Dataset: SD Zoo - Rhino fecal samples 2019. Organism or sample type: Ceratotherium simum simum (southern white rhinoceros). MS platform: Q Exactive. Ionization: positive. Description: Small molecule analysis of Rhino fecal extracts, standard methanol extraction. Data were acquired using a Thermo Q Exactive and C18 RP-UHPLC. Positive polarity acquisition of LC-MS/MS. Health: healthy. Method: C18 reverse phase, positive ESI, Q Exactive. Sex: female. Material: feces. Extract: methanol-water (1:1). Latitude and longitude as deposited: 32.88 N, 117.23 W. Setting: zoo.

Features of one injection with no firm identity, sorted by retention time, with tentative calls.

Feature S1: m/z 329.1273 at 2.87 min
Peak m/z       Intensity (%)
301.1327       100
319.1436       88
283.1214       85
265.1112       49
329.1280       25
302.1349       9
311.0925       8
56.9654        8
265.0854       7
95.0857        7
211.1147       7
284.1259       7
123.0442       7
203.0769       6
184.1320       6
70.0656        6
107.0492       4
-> Neutral losses: CO to 301.1327, CH2O2 to 283.1214, CH2O2 + H2O to 265.1112. Fragments with one fitting formula: 123.0442 C7H7O2+, 95.0857 C7H11+, 70.0656 C4H8N+. Formula: undetermined. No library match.

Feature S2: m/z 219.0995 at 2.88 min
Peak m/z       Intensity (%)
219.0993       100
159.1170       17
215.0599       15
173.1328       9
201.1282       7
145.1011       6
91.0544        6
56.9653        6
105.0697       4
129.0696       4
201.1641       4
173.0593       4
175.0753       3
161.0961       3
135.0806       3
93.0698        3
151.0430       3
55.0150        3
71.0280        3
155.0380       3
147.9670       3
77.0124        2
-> The ion is C11H16NaO3+. Another ion of the same compound would help confirm this.

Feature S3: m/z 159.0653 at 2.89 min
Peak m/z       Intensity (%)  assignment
57.0341        100            C3H5O+
159.0657       60             C7H11O4+ (precursor)
128.9509       21
55.9350        19
61.0289        17             C2H5O2+ (loss of C5H6O2)
131.0855       16
146.9614       15
117.0548       14             C5H9O3+ (loss of C2H2O)
137.0277       14
113.9636       10
135.9453       10
155.0378       9
117.0702       7
99.0444        6              C5H7O2+ (loss of C2H4O2)
91.0545        6
107.9503       6
144.0937       6
117.9595       6
131.9748       6
105.0697       5
90.9475        5
153.9555       5
-> Ion formula probably C7H11O4+. May be an in-source fragment. (p = 0.82)

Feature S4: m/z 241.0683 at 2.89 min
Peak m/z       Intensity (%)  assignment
181.0473       100            C7H10NaO4+ (loss of C2H4O2)
241.0683       73             C9H14NaO6+ (precursor)
159.0654       36             C7H11O4+ (loss of C2H3NaO2)
83.0106        4              C2H4NaO2+
91.0543        4
182.0506       3
57.0339        3
222.0500       2
124.9529       2
93.0701        2
217.0455       2
163.9507       2
141.0447       2
205.7738       2
199.0340       1
223.1320       1
52.9309        1
-> [M+Na]+ of C9H14O6, probably triacetin, CC(=O)OCC(COC(C)=O)OC(C)=O. Likely class: Glycerolipids. (p = 0.89).
Structure candidates for C9H14O6 [M+Na]+, most likely first: triacetin, CC(=O)OCC(COC(C)=O)OC(C)=O 0.89; not listed 0.11

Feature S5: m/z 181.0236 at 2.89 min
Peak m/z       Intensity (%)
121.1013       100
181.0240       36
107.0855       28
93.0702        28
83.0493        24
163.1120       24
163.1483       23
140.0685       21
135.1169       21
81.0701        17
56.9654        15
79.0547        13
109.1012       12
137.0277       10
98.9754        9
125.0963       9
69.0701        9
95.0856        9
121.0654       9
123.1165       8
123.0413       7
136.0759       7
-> Formula: undetermined. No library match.

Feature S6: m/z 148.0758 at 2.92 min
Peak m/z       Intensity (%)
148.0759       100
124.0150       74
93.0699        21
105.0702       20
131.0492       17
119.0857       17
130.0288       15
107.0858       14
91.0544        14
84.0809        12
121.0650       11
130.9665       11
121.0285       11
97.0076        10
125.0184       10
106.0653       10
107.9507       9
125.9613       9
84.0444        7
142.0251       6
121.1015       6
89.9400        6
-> Ion formula probably C9H10NO+.

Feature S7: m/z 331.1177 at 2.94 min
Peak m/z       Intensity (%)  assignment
149.0599       100            C9H9O2+
123.0440       23             C7H7O2+
313.1099       12
312.2516       10
295.0953       10
150.0634       9
294.2427       8
165.0539       7              C9H9O3+
100.9298       6
69.0516        6
70.0655        5
57.0108        5
-> Ion formula probably C18H19O6+. Another ion of the same compound would help confirm this. (p = 0.74)

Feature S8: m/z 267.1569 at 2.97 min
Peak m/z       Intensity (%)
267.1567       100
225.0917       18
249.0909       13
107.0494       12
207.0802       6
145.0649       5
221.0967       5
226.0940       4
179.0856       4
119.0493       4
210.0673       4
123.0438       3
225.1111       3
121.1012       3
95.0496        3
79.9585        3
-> The ion is C13H24NaO4+. Another ion of the same compound would help confirm this.

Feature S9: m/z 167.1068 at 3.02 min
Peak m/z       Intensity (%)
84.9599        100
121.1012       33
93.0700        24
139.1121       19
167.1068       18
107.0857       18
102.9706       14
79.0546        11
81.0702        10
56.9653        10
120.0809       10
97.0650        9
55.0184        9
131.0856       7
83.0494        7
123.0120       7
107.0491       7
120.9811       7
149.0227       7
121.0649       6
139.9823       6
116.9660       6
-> The ion is C10H15O2+.

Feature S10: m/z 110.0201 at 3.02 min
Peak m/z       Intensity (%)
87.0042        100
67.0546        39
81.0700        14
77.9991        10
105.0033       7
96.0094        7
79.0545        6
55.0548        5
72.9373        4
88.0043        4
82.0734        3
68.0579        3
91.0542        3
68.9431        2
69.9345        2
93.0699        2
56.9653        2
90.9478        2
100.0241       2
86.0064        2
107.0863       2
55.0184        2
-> Formula: undetermined. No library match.

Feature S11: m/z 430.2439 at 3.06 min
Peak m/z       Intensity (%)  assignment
216.1232       100            C10H18NO4+
159.0655       32             C7H11O4+ (piece *CCOC(=O)CCC(=O)OC)
430.2421       24             C21H36NO8+ (precursor)
123.1171       23             C9H15+
115.0390       11             C5H7O3+ (piece *C(=O)CCC(=O)OC)
84.0808        10             C5H10N+ tetrahydropyridinium (piperidine type)
81.0701        10             C6H9+
102.0914       8              C5H12NO+
217.1283       6
99.0443        6              C5H7O2+
349.2012       4
356.2663       4
391.1060       3
235.2543       3
229.8359       3
75.9743        3
-> [M+H]+ of C21H35NO8, probably COC(=O)CCC(=O)OCCN1C(C)(C)CC(OC(=O)CCC(=O)OC)CC1(C)C. Likely class: Carboxylic acids and derivatives. (p = 0.77).
Structure candidates for C21H35NO8 [M+H]+, most likely first: COC(=O)CCC(=O)OCCN1C(C)(C)CC(OC(=O)CCC(=O)OC)CC1(C)C 0.77; not listed 0.23

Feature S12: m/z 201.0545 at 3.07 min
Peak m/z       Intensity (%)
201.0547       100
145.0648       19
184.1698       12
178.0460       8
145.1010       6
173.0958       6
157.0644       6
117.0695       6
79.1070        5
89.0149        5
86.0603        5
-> Ion formula probably C12H9O3+.

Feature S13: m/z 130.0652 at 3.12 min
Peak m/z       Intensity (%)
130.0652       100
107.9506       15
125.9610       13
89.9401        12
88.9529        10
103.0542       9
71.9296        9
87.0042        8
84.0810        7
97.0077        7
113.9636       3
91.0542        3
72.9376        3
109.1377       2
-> Ion formula probably C9H8N+.

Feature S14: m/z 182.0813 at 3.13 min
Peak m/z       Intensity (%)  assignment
164.0708       100            C9H10NO2+ (loss of H2O)
136.0757       95             C8H10NO+ (loss of CH2O2)
121.1013       10
171.0389       8
113.9639       8
140.0692       8
163.1114       7
56.9653        7
176.9810       7
93.0699        6              C7H9+ (loss of C2H3NO3)
180.0450       5
123.0803       5              C8H11O+ (loss of CHNO2)
165.0741       5
107.0857       4
108.0806       4
95.0489        4
163.1484       4
91.0543        3
-> Likely formula C9H11NO3 ([M+H]+, ion C9H12NO3+). (p = 0.84).
Structure candidates for C9H11NO3 [M+H]+, most likely first: Tyrosine, NC(Cc1ccc(O)cc1)C(=O)O 0.13; not listed 0.87

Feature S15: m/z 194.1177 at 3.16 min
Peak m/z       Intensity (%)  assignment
194.1177       100            C11H16NO2+ (precursor)
135.0441       64             C8H7O2+ (loss of C3H9N)
171.0386       42
180.0439       34
58.0657        18             C3H8N+
135.1170       8              C10H15+ (loss of CHNO2)
107.0492       8              C7H7O+ (loss of C4H9NO)
147.1171       6
137.0958       6              C9H13O+ (loss of C2H3NO)
56.9653        6
175.1120       5
107.0855       5              C8H11+ (loss of C3H5NO2)
139.0753       5              C8H11O2+ (loss of C3H5N)
84.9597        5
119.0855       5              C9H11+ (loss of C2H5NO2)
81.0701        4              C6H9+
69.0338        4              C4H5O+
133.1015       4              C10H13+ (loss of CH3NO2)
151.1114       4              C10H15O+ (loss of HNCO)
125.0962       4              C8H13O+ (loss of C3H3NO)
135.0805       4              C9H11O+ (loss of C2H5NO)
159.1169       3
-> Likely formula C11H15NO2 ([M+H]+, ion C11H16NO2+). (p = 0.78)
